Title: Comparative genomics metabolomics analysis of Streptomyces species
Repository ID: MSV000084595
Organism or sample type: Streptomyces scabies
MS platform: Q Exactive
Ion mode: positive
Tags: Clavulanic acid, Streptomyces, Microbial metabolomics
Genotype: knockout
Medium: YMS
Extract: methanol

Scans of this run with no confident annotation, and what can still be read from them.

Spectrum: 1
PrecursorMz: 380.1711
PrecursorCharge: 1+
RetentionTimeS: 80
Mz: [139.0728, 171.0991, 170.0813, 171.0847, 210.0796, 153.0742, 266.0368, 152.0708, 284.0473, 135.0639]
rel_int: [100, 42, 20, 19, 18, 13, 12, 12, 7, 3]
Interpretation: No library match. No formula scored well. Low-mass fragments fit 170.0813 C8H12NO3+, 152.0708 C8H10NO2+.

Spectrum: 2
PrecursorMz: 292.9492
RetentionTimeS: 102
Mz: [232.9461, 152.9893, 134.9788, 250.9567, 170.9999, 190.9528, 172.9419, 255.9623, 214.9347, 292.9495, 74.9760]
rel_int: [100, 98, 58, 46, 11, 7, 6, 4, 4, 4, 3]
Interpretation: Likely inorganic or metal-containing ion. (p = 0.80)

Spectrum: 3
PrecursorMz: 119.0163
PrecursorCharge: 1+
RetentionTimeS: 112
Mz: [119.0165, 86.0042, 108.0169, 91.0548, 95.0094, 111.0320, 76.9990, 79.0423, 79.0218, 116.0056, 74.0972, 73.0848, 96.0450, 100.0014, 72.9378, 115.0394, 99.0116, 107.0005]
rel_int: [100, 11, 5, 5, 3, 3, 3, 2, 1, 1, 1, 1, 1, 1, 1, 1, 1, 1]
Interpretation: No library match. No formula scored well.

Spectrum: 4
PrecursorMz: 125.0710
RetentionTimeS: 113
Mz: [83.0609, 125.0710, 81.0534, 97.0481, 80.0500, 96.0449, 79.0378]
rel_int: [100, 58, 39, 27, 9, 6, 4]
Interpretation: Likely formula C6H8N2O ([M+H]+, ion C6H9N2O+). (p = 0.88).
Peaks: 80.0500 = C5H6N+ | 83.0609 = C4H7N2+ | 96.0449 = C5H6NO+ | 125.0710 = precursor

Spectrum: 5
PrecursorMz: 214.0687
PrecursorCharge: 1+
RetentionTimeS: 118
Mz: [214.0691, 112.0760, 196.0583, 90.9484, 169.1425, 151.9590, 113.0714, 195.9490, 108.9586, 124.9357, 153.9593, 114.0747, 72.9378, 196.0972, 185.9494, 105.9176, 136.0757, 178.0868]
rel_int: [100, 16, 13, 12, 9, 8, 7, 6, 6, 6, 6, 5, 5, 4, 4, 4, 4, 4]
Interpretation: Best ion formula, uncertain: C7H13NNaO5+.

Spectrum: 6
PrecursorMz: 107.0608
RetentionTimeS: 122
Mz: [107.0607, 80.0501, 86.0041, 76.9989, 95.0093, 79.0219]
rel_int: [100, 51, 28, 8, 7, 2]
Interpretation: Best ion formula, uncertain: C6H7N2+. (p = 0.52).
Peaks: 80.0501 = C5H6N+ | 107.0607 = precursor

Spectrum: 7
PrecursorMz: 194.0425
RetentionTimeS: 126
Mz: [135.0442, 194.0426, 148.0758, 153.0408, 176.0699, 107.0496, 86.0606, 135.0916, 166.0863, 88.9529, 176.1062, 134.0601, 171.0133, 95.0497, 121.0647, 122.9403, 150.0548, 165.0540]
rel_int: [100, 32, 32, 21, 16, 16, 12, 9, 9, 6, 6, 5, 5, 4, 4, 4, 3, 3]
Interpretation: The ion is C7H9NNaO4+. Another ion of the same compound would help confirm this.

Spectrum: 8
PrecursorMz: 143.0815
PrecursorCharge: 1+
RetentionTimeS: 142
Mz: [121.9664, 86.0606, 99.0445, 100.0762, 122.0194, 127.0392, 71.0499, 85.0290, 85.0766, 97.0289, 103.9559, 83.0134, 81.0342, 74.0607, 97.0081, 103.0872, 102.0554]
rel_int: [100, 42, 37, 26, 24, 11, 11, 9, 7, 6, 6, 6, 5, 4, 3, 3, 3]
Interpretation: The ion is C6H11N2O2+. Much of the strong signal is not assigned to this ion.

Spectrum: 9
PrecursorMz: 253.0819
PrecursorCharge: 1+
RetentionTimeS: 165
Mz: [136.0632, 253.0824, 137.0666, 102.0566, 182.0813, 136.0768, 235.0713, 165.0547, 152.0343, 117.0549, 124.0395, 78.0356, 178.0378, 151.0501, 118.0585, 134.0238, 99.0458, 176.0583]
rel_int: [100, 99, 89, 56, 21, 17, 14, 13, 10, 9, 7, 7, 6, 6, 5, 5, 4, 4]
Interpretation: Best ion formula, uncertain: C11H13N2O5+. (p = 0.69).
Peaks: 117.0549 = C5H9O3+ | 124.0395 = C6H6NO2+ | 134.0238 = C7H4NO2+ | 136.0632 = C7H8N2O+• | 136.0768 = C8H10NO+ | 151.0501 = C7H7N2O2+ | 152.0343 = C7H6NO3+ | 165.0547 = C9H9O3+ | 182.0813 = C9H12NO3+ | 235.0713 = C11H11N2O4+ | 253.0824 = precursor

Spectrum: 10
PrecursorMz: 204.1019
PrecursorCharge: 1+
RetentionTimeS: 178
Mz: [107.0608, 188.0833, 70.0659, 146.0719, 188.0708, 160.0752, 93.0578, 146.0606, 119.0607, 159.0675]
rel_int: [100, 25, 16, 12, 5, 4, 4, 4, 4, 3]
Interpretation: Likely formula C12H13NO2 ([M+H]+, ion C12H14NO2+). Much of the strong signal is not assigned to this ion.

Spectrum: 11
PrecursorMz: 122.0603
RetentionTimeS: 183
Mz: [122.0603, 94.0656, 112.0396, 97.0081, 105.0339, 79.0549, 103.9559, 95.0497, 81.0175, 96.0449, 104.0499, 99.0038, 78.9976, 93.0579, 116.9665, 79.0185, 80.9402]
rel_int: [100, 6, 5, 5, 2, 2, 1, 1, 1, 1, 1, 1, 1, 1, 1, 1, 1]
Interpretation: The ion is C7H8NO+.

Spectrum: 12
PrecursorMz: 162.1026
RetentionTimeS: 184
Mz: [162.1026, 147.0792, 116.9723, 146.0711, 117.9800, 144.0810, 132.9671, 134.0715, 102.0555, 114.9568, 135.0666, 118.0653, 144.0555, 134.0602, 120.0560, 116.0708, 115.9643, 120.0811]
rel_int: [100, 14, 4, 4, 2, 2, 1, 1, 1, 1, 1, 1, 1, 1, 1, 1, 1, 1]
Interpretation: Likely formula C9H11N3 ([M+H]+, ion C9H12N3+). (p = 0.88).
Ranked candidates for C9H11N3 [M+H]+: 5,6-dimethyl-1H-benzimidazol-2-amine, Cc1cc2nc(N)[nH]c2cc1C (0.35) | not listed (0.65)
Peaks: 118.0653 = C8H8N+ | 120.0560 = C6H6N3+ | 134.0715 = C7H8N3+ | 146.0711 = C8H8N3+ | 147.0792 = C8H9N3+• | 162.1026 = precursor

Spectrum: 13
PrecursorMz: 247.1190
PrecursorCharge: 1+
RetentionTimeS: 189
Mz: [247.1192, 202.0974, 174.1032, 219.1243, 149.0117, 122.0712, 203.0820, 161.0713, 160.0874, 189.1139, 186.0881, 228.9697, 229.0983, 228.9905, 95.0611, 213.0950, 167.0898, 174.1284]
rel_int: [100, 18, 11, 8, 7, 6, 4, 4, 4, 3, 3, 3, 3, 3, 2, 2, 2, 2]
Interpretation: Likely formula C12H14N4O2 ([M+H]+, ion C12H15N4O2+). (p = 0.82).
Peaks: 95.0611 = C5H7N2+ | 122.0712 = C6H8N3+ | 160.0874 = C9H10N3+ | 161.0713 = C9H9N2O+ | 174.1032 = C10H12N3+ | 189.1139 = C10H13N4+ | 202.0974 = C11H12N3O+ | 203.0820 = C11H11N2O2+ | 219.1243 = C11H15N4O+ | 247.1192 = precursor

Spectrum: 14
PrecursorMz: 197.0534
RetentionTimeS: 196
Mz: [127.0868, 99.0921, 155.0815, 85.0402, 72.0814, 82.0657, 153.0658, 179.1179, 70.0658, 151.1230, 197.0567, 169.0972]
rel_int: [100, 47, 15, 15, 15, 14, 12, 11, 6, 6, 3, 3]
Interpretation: Best ion formula, uncertain: C6H10N2NaO4+. Another ion of the same compound would help confirm this. Much of the strong signal is not assigned to this ion.

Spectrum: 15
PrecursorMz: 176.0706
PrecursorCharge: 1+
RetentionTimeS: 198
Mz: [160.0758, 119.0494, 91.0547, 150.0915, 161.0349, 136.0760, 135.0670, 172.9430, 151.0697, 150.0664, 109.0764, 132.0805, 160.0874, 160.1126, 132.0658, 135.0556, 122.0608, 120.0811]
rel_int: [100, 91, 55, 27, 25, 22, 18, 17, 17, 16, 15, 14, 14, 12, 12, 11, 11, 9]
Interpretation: Likely formula C10H9NO2 ([M+H]+, ion C10H10NO2+).

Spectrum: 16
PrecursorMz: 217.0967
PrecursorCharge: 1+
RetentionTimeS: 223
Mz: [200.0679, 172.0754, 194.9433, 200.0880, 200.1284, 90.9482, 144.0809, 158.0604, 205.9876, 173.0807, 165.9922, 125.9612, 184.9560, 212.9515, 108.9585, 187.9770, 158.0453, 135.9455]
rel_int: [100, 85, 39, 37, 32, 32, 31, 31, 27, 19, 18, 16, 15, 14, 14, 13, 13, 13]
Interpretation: Best ion formula, uncertain: C12H13N2O2+. A better scan would help confirm this. Much of the strong signal is not assigned to this ion.

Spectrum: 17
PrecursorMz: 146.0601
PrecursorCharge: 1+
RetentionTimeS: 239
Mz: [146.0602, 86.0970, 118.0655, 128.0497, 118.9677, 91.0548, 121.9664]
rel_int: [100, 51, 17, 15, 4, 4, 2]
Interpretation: The ion is C9H8NO+.

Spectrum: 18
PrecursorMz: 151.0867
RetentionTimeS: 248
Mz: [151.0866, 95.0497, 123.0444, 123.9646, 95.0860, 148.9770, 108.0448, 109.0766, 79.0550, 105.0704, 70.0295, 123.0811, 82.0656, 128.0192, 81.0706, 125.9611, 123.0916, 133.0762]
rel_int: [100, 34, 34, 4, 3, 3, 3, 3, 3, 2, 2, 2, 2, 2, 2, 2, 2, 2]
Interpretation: The ion is C8H11N2O+.

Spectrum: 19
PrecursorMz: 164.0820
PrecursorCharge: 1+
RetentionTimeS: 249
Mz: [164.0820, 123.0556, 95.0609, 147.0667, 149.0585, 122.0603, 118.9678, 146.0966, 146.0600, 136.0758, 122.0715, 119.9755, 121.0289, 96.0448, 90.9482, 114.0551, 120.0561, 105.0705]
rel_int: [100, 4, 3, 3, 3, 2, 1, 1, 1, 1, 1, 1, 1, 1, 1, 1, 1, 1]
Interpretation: Best ion formula, uncertain: C8H10N3O+. (p = 0.64).
Peaks: 95.0609 = C5H7N2+ | 96.0448 = C5H6NO+ | 120.0561 = C6H6N3+ | 122.0603 = C7H8NO+ | 122.0715 = C6H8N3+ | 123.0556 = C6H7N2O+ | 149.0585 = C7H7N3O+• | 164.0820 = precursor

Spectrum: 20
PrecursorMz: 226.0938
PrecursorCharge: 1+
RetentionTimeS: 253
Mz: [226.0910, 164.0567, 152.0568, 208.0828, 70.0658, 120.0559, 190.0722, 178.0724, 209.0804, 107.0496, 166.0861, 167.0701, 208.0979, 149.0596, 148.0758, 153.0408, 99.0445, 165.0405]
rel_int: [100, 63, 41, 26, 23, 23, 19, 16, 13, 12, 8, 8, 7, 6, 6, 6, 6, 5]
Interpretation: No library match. Formula candidates: C8H12N5O3+ (score 0.82, explains 63%). If right, neutral C8H11N5O3, [M+H]+. Under C8H12N5O3+: assigned ions: 208.0828 C8H10N5O2+, 190.0722 C8H8N5O+, 178.0724 C7H8N5O+, 165.0405 C6H5N4O2+, 164.0567 C6H6N5O+, 153.0408 C5H5N4O2+, 152.0568 C5H6N5O+, 120.0559 C6H6N3+, 99.0445 C5H7O2+, 70.0658 C4H8N+. Losses from the precursor: H2O to 208.0828, 2 H2O to 190.0722.

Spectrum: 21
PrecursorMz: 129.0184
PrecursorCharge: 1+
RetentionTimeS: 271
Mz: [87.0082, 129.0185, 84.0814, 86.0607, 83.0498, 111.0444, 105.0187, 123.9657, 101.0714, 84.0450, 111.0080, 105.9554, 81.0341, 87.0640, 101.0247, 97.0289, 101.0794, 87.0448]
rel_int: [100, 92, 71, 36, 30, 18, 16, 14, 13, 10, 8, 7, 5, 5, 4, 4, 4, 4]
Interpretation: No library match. No formula scored well. Losses from the precursor: C2H2O to 87.0082. Low-mass fragments fit 111.0080 C5H3O3+, 87.0082 C3H3O3+, 81.0341 C5H5O+.

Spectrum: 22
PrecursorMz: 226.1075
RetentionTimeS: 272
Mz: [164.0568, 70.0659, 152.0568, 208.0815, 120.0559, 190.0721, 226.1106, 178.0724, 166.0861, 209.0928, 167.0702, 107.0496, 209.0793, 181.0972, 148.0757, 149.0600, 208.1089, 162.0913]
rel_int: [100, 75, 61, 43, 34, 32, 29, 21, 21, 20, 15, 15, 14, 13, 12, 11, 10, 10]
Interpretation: Best ion formula, uncertain: C11H16NO4+.

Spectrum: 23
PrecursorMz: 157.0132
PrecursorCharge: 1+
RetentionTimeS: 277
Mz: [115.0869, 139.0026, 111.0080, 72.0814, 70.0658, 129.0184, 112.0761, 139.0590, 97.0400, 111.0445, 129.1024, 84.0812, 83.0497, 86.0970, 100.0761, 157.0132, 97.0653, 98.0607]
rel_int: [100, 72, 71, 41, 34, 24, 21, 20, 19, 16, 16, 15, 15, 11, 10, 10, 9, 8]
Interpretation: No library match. No formula scored well. Losses from the precursor: H2O to 139.0026, CO to 129.0184, CH2O2 to 111.0080. Low-mass fragments fit 129.0184 C5H5O4+, 111.0080 C5H3O3+.

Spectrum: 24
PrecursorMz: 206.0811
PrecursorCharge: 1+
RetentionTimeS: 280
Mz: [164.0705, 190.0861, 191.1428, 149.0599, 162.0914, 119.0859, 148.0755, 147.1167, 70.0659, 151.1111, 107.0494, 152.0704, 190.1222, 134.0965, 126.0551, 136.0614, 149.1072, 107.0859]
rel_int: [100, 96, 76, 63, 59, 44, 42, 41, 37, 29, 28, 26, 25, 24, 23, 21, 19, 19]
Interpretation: Best ion formula, uncertain: C11H12NO3+. (p = 0.61).
Peaks: 70.0659 = C4H8N+ | 107.0494 = C7H7O+ | 107.0859 = C8H11+ | 119.0859 = C9H11+ | 126.0551 = C6H8NO2+ | 134.0965 = C9H12N+ | 148.0755 = C9H10NO+ | 149.0599 = C9H9O2+ | 152.0704 = C8H10NO2+ | 162.0914 = C10H12NO+ | 164.0705 = C9H10NO2+

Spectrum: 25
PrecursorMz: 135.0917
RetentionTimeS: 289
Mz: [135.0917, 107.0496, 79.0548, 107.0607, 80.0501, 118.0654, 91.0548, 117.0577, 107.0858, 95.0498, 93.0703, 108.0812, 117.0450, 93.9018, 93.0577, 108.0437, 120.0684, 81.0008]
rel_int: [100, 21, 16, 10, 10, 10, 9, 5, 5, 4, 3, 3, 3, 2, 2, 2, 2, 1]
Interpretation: Best ion formula, uncertain: C8H11N2+. May be an in-source fragment. (p = 0.85).
Peaks: 79.0548 = C6H7+ | 80.0501 = C5H6N+ | 91.0548 = C7H7+ | 93.0703 = C7H9+ | 107.0607 = C6H7N2+ | 108.0812 = C7H10N+ | 117.0577 = C8H7N+• | 118.0654 = C8H8N+ | 135.0917 = precursor
